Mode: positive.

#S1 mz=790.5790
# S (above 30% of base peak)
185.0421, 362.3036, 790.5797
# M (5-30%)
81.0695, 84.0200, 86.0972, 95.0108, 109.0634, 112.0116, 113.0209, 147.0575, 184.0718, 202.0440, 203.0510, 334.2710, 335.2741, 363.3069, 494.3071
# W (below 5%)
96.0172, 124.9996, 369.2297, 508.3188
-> Low-mass fragments fit 86.0972 C5H12N+, 81.0695 C6H9+. No confident formula. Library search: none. Retention time: 10.3 min.

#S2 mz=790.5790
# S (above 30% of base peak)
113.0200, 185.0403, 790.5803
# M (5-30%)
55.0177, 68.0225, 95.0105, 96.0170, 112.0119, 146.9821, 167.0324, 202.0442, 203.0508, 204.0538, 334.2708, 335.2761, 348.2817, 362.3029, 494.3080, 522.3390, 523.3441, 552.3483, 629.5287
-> Low-mass fragments fit 55.0177 C3H3O+. No confident formula. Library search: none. Retention time: 10.4 min.

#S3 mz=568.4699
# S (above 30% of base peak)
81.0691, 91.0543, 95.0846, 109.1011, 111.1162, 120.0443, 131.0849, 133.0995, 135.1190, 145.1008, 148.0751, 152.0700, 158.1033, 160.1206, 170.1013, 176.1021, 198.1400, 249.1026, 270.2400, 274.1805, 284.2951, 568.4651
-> Low-mass fragments fit 131.0849 C10H11+, 109.1011 C8H13+, 95.0846 C7H11+, 91.0543 C7H7+, 81.0691 C6H9+. Possible markers: 91.0543 (benzyl or tropylium). No confident formula. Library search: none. Retention time: 10.3 min.

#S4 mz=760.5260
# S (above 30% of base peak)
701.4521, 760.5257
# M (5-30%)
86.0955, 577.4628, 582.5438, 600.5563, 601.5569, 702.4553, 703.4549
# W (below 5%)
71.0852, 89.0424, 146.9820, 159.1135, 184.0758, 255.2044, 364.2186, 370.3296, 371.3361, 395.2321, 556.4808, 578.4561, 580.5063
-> Losses from the precursor: C3H9N to 701.4521. Probably PC O-34:5, C42H76NO7P, as [M+Na]+. Retention time: 10.3 min.

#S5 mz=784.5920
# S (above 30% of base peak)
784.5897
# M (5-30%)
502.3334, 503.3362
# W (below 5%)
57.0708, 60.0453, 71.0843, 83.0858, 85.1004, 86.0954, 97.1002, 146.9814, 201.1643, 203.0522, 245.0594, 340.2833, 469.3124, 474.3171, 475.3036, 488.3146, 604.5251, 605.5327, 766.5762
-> Losses from the precursor: C6H12O6 to 604.5251. Low-mass fragments fit 85.1004 C6H13+, 83.0858 C6H11+. No confident formula. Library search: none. Retention time: 10.3 min.

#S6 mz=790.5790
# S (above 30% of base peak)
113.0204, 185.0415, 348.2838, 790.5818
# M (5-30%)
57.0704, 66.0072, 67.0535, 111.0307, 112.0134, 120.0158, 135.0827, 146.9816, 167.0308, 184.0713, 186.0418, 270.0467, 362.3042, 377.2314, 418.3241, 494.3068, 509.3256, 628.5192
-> Low-mass fragments fit 67.0535 C5H7+, 57.0704 C4H9+. No confident formula. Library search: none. Retention time: 10.3 min.

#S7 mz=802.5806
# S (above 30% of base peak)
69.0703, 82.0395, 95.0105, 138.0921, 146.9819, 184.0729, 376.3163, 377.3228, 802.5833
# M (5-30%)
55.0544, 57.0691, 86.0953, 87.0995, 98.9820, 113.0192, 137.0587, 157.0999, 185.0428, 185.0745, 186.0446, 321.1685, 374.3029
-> Low-mass fragments fit 138.0921 C8H12NO+, 82.0395 C3H4N3+, 69.0703 C5H9+, 57.0691 C4H9+, 55.0544 C4H7+. No confident formula. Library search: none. Retention time: 10.3 min.

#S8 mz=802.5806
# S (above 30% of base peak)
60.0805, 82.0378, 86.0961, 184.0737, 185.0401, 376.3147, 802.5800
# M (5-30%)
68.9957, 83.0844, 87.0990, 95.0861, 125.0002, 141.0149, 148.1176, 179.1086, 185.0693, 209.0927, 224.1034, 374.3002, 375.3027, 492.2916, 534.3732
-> Low-mass fragments fit 95.0861 C7H11+, 86.0961 C5H12N+, 60.0805 C3H10N+. No confident formula. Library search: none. Retention time: 10.3 min.

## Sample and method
Organism: Tunicata
Mass spectrometer: 6545 Q-TOF LC/MS
Study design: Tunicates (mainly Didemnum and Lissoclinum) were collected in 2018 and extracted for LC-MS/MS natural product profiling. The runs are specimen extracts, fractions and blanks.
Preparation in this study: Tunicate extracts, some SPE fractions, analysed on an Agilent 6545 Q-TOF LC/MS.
Method: Agilent 6545 Q-TOF LC/MS
Material: tunicate
Title: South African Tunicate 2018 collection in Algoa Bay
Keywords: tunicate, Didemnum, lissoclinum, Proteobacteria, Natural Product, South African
